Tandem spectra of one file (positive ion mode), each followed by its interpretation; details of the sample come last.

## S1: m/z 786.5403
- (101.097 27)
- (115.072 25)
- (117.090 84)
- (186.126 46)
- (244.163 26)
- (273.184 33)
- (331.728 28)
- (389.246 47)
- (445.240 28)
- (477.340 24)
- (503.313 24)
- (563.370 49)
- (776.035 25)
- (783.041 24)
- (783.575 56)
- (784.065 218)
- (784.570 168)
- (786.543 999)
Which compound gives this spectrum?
Best ion formula, uncertain: C46H77NO7P+. This scan alone may not settle the call. Retention 8.5 min.

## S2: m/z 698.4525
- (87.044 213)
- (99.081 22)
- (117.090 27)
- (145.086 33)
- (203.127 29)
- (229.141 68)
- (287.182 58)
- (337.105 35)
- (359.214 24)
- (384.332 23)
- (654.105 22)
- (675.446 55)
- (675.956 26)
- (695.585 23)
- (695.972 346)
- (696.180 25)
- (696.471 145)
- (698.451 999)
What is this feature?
By mass alone: 145.086 C7H13O3+, 87.044 C4H7O2+. Retention 8.5 min.

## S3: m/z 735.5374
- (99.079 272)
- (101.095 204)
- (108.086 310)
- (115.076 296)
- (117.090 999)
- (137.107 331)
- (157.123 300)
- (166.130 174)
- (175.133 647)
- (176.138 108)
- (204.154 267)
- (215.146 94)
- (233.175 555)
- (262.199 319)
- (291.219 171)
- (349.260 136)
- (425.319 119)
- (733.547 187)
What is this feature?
By mass alone: 157.123 C9H17O2+, 137.107 C8H13N2+, 115.076 C6H11O2+. Retention 8.4 min.

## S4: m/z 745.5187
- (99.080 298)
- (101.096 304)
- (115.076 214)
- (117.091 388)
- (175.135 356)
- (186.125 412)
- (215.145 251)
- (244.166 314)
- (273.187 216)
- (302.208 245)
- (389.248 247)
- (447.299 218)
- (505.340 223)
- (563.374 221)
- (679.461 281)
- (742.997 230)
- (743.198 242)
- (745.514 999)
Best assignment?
By mass alone: 117.091 C6H13O2+, 101.096 C6H13O+. Retention 8.5 min.

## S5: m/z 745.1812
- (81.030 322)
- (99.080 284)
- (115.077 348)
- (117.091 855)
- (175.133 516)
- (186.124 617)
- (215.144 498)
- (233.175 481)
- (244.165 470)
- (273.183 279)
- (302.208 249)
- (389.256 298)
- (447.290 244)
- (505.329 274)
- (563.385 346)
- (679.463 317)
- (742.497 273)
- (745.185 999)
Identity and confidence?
No confident match or formula. Retention 8.5 min.

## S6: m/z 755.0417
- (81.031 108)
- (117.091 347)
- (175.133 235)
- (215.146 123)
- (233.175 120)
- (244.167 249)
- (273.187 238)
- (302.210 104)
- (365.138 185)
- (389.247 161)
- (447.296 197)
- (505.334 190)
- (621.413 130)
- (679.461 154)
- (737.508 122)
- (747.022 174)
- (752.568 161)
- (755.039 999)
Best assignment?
By mass alone: 117.091 C6H13O2+. Retention 8.4 min.

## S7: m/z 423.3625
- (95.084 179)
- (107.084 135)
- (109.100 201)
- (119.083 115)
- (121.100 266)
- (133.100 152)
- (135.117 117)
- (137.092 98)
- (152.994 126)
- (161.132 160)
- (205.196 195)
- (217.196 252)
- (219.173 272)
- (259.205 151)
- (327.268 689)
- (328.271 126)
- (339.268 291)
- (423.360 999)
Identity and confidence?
Ion C30H47O+, likely [M+H]+ of C30H46O; structure open. Retention 8.4 min.
Peak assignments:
423.360 = precursor
339.268 = C24H35O+ (loss of C6H12)
327.268 = C23H35O+ (loss of C7H12)
259.205 = C18H27O+
219.173 = C15H23O+
217.196 = C16H25+
205.196 = C15H25+
161.132 = C12H17+
135.117 = C10H15+
121.100 = C9H13+
109.100 = C8H13+

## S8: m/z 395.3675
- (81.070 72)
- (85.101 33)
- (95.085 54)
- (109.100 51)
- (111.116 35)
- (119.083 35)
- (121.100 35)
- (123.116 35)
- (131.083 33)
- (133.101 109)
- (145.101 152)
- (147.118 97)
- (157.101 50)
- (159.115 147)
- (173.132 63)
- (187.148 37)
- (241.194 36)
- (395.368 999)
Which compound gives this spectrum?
Best ion formula, uncertain: C29H47+. Likely class: Steroids and steroid derivatives. Retention 8.4 min.
Candidates, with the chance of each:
Ikshusterol, CCC(CCC(C)C1CCC2C3C(O)C=C4CC(O)CCC4(C)C3CCC12C)C(C)C as [M+H-2H2O]+, p=19%
Stigmast-4-ene-3,6-diol, CCC(CCC(C)C1CCC2C3CC(O)C4=CC(O)CCC4(C)C3CCC12C)C(C)C as [M+H-2H2O]+, p=4%
CCC(CCC(C)C1CCC2C3C=CC4=CC=CCC4(C)C3CCC12C)C(C)C as [M+H]+, p=4%
none of these, p=73%
Peak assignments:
395.368 = precursor
241.194 = C18H25+
187.148 = C14H19+
173.132 = C13H17+
157.101 = C12H13+
145.101 = C11H13+
133.101 = C10H13+
123.116 = C9H15+
121.100 = C9H13+
111.116 = C8H15+
95.085 = C7H11+
85.101 = C6H13+
81.070 = C6H9+

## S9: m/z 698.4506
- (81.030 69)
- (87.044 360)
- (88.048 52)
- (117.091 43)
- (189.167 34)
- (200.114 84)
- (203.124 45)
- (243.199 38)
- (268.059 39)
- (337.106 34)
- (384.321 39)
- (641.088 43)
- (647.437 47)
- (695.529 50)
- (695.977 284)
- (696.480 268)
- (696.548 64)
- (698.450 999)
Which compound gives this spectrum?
By mass alone: 117.091 C6H13O2+, 87.044 C4H7O2+. Retention 8.4 min.

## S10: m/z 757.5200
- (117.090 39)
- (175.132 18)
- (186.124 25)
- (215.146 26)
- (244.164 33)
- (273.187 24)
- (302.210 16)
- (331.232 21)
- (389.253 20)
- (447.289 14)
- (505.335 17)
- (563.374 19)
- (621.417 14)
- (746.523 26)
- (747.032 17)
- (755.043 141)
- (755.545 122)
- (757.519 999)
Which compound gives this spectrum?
Best ion formula, uncertain: C41H75NO9P+. What was isolated is the M+1 isotope of that ion. Retention 8.4 min.

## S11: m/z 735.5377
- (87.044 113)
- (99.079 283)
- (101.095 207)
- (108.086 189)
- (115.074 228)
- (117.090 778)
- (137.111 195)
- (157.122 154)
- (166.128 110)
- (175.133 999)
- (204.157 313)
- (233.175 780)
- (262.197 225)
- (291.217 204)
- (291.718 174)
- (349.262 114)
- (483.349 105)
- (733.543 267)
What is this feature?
By mass alone: 157.122 C9H17O2+, 87.044 C4H7O2+. Retention 8.4 min.

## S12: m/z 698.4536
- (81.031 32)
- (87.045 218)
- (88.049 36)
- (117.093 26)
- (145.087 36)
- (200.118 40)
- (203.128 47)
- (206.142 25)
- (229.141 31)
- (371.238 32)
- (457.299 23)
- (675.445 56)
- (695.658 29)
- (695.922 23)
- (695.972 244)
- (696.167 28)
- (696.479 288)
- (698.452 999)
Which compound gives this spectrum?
By mass alone: 87.045 C4H7O2+. Retention 8.4 min.

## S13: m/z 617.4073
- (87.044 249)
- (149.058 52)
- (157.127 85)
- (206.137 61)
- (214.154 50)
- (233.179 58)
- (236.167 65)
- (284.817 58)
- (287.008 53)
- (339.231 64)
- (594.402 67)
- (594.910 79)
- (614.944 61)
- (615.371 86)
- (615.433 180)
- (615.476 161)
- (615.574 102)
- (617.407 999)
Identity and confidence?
Best ion formula, uncertain: C36H57O8+. This scan alone may not settle the call. Retention 8.5 min.

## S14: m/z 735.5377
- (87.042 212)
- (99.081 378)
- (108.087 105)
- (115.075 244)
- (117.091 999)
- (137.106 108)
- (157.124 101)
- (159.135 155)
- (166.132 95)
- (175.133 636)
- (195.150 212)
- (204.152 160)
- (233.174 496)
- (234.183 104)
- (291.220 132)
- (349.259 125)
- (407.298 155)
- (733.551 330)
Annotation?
By mass alone: 117.091 C6H13O2+, 99.081 C6H11O+. Retention 8.4 min.

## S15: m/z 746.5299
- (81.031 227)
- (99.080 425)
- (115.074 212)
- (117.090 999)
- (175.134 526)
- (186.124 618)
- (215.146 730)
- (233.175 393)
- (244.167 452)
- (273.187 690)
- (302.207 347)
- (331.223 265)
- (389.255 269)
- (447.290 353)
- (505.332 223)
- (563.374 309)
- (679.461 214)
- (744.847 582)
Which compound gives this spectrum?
Not annotated. Retention 8.4 min.

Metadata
Organism: Homo sapiens
MS platform: maXis
Sample metadata: material: feces
Dataset: Danone fermentation study
MassIVE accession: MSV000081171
